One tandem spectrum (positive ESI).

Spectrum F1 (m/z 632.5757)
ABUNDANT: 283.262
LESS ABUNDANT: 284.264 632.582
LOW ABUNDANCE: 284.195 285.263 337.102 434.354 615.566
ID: Likely formula C37H74O6 ([M+NH4]+, ion C37H78NO6+). A better scan would help confirm this. It comes off at 9.5 min.
Chance of each structure for C37H74O6 [M+NH4]+: CCCCCCCCCCCCCCCC(=O)OCCOCCOCCOCCOCCCCCCCCCCCCC, p=0.25; CCCCCCCCCCCCCCCCCCCCCCCCCCCCC(=O)OCCOCCOCCOCCO (in silico), p=0.05; other, p=0.70
Assigned peaks: 632.582 = C37H78NO6+ precursor; 283.262 = C18H35O2+

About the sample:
Instrument: maXis
Run type: blank
Method: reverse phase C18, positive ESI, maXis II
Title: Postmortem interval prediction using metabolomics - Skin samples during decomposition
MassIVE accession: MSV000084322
